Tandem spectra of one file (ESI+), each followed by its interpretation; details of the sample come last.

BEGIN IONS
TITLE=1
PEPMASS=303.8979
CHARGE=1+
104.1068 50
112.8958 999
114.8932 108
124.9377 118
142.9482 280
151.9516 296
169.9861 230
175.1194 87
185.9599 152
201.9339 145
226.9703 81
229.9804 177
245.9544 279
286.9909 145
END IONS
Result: Likely inorganic or metal-containing ion. Confidence 0.80. tR 0.2 min.

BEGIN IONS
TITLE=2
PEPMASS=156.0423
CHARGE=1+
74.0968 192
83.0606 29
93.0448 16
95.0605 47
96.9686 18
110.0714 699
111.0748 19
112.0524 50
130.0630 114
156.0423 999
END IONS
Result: Likely inorganic or metal-containing ion. This scan alone may not settle the call. Confidence 0.75. tR 0.2 min.

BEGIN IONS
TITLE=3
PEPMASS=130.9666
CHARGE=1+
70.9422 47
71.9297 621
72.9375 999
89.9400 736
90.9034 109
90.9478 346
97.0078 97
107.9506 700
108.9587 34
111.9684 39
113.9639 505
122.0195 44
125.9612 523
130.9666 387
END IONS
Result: Likely inorganic or metal-containing ion. Confidence 0.80. tR 0.0 min.

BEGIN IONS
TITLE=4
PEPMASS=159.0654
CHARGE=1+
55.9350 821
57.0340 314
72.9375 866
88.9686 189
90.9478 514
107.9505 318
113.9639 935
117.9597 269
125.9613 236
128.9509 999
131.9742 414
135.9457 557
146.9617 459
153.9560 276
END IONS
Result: Tentative composition C7H11O4+. This scan alone may not settle the call. Much of the strong signal is not assigned to this ion. tR 0.1 min.

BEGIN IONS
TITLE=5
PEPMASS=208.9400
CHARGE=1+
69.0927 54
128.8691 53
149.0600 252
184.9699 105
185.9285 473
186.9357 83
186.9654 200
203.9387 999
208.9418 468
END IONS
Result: Likely inorganic or metal-containing ion. Confidence 0.80. tR 0.1 min.

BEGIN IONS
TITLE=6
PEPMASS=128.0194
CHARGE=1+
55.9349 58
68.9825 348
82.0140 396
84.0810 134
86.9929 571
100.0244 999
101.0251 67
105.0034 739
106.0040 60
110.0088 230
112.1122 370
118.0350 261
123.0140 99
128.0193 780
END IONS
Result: Likely magnesium adduct ion: MgC3H6NO3+. Confidence 0.73. tR 0.2 min.

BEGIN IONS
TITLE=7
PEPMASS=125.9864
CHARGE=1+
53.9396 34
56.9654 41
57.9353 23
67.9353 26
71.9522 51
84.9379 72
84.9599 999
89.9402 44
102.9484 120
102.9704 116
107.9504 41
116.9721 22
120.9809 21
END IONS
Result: Likely inorganic or metal-containing ion. Confidence 0.80. tR 0.1 min.

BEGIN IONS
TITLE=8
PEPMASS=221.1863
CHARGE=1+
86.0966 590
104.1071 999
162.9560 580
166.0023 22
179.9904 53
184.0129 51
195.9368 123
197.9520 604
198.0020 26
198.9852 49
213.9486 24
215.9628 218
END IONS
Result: By mass alone: 104.1071 C5H14NO+, 86.0966 C5H12N+. No formula scored well. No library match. tR 0.3 min.

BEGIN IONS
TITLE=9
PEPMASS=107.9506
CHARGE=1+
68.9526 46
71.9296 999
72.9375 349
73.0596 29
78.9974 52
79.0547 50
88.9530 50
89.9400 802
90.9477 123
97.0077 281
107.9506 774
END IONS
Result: Likely inorganic or metal-containing ion. Confidence 0.80. tR 0.1 min.

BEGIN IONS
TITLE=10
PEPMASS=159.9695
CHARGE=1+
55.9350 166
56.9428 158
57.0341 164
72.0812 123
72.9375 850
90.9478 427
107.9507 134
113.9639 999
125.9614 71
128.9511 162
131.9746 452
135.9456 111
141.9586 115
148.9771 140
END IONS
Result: Likely inorganic or metal-containing ion. Confidence 0.80. tR 0.2 min.

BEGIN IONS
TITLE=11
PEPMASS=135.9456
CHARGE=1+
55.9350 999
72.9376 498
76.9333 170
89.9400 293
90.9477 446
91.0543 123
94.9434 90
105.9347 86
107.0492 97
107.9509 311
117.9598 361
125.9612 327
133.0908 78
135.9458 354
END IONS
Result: Likely inorganic or metal-containing ion. Confidence 0.80. tR 0.1 min.

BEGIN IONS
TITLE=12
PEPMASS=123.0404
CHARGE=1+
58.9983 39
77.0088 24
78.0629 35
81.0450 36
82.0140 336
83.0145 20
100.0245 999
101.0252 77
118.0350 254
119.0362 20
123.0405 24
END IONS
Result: Likely magnesium adduct ion: MgC4H7N2O+. Confidence 0.89. tR 0.2 min.

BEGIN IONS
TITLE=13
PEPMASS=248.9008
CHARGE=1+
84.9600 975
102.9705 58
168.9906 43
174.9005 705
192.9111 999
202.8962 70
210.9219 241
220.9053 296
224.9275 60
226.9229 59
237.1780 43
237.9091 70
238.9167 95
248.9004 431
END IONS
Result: Likely inorganic or metal-containing ion. Confidence 0.80. tR 0.1 min.

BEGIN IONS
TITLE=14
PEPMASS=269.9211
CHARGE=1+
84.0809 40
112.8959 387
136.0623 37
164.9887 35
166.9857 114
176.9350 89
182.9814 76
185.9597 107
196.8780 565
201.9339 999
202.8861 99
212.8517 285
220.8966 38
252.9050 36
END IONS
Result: Likely inorganic or metal-containing ion. Confidence 0.80. tR 0.2 min.

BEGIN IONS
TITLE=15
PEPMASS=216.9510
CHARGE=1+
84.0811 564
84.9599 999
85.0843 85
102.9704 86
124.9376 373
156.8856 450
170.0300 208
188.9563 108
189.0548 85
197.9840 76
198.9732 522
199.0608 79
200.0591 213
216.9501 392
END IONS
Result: Likely inorganic or metal-containing ion. This scan alone may not settle the call. Confidence 0.78. tR 0.2 min.

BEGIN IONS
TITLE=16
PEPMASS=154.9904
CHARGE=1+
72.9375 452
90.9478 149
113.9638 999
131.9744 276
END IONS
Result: Likely inorganic or metal-containing ion. Confidence 0.80. tR 0.0 min.

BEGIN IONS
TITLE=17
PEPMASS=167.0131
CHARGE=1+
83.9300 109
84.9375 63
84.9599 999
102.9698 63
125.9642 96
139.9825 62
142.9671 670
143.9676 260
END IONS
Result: Likely inorganic or metal-containing ion. Confidence 0.80. tR 0.1 min.

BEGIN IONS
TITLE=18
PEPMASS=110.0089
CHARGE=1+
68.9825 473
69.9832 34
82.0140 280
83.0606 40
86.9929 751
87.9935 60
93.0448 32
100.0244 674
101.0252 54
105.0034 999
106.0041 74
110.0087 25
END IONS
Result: Likely magnesium adduct ion: MgC3H4NO2+. Confidence 0.96. tR 0.2 min.

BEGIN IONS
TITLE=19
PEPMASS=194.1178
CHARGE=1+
58.0657 164 C3H8N+
107.0494 38 C7H7O+ (C4H9NO lost)
135.0443 616 C8H7O2+ (C3H9N lost)
136.0480 22
194.1179 999 C11H16NO2+ (precursor)
END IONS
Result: [M]+ of C11H16NO2; best candidate, uncertain: (4-carboxyphenyl)methyl-trimethylazanium, C[N+](C)(C)Cc1ccc(C(=O)O)cc1. Confidence 0.58. tR 0.0 min.
Structure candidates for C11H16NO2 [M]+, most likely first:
- (4-carboxyphenyl)methyl-trimethylazanium, C[N+](C)(C)Cc1ccc(C(=O)O)cc1 0.58
- (3-carboxyphenyl)methyl-trimethylazanium, C[N+](C)(C)Cc1cccc(C(=O)O)c1 0.06
- something else 0.36

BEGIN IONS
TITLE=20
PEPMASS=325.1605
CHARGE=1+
76.0396 217 C2H6NO2+
82.0654 199 C5H8N+
84.0446 999 C4H6NO+
85.0287 245 C4H5O2+
112.0506 380
113.0541 203
128.0708 749 C6H10NO2+
130.0501 557 C5H8NO3+
145.0976 368 C6H13N2O2+
163.1079 925 C6H15N2O3+
181.0607 447
211.0717 212 C9H11N2O4+
239.0247 261
257.0767 427
END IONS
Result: Tentative composition C12H25N2O8+. Confidence 0.61. tR 0.3 min.
Structure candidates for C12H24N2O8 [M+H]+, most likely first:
- 5-(beta-galactosyloxy)-lysine, NCC(CCC(N)C(=O)O)OC1OC(CO)C(O)C(O)C1O 0.16
- 2'-deamino-2'-hydroxyparomamine, NC1CC(N)C(OC2OC(CO)C(O)C(O)C2O)C(O)C1O 0.08
- Galactosylhydroxylysine, NCCCCC(C(=O)O)N(O)C1OC(CO)C(O)C(O)C1O 0.04
- something else 0.72

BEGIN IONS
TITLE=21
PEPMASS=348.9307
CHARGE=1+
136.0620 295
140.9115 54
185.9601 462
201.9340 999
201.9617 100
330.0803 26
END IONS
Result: Likely inorganic or metal-containing ion. Confidence 0.80. tR 0.3 min.

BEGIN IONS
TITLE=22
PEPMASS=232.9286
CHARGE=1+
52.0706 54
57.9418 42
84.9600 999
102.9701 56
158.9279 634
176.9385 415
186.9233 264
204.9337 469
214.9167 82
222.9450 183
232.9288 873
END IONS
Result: Likely inorganic or metal-containing ion. Confidence 0.80. tR 0.1 min.

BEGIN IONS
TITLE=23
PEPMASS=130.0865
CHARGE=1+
56.0500 29
84.0446 855 C4H6NO+ (C2H6O lost)
84.0809 999 C5H10N+ (CH2O2 lost)
85.0285 34
85.0479 26
85.0842 36
112.1121 68
130.0864 361 C6H12NO2+ (precursor)
END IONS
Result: [M+H]+ of C6H11NO2; best candidate, uncertain: Pipecolic acid, O=C(O)C1CCCCN1. Confidence 0.70. tR 0.2 min.
Structure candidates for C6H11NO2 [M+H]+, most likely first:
- Pipecolic acid, O=C(O)C1CCCCN1 0.70
- something else 0.30

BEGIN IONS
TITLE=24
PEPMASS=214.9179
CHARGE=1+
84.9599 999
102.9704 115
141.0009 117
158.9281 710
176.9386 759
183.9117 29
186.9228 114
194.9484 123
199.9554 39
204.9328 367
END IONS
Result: Likely inorganic or metal-containing ion. Confidence 0.80. tR 0.2 min.

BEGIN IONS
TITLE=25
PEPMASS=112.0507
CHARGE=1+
69.0451 44 C3H5N2+ (HNCO lost)
70.0291 80 C3H4NO+ (CH2N2 lost)
70.0655 12
70.9422 8
84.0810 6
94.0401 13 C4H4N3+ (H2O lost)
95.0241 125 C4H3N2O+ (NH3 lost)
96.0081 50
112.0506 999 C4H6N3O+ (precursor)
END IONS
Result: Likely Cytosine, N=c1ccnc(O)[nH]1 (C4H5N3O, [M+H]+). Confidence 0.73. tR 0.3 min.
Structure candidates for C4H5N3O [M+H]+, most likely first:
- Cytosine, N=c1ccnc(O)[nH]1 0.73
- Isocytosine, Nc1nc(=O)cc[nH]1 0.04
- something else 0.23

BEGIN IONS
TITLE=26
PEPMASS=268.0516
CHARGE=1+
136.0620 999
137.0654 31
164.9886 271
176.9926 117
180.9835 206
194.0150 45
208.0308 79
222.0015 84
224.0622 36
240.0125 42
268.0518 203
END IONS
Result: The ion is C9H15KN3O2S+. Another ion of the same compound would help confirm this. tR 0.3 min.

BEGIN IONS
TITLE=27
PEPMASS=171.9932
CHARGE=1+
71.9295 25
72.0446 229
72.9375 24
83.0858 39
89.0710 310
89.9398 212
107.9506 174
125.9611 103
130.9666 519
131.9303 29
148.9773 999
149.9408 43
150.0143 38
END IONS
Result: Likely inorganic or metal-containing ion. Confidence 0.80. tR 0.1 min.

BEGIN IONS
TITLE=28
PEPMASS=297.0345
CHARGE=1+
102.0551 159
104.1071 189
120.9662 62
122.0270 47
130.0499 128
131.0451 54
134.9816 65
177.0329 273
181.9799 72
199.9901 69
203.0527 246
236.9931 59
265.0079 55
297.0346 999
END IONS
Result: Tentative composition C7H15NaO9P+. Another ion of the same compound would help confirm this. tR 0.3 min.

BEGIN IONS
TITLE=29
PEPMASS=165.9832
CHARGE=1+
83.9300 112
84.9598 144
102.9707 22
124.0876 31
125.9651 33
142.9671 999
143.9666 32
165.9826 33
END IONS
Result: Likely inorganic or metal-containing ion. Confidence 0.80. tR 0.1 min.

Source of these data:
Species: Mus musculus
Instrument: Q Exactive
Preparation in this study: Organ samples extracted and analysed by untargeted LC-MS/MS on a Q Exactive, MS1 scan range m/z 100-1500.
Sample metadata: sex: female
Title: ABX 3D Mouse Plates 22-28
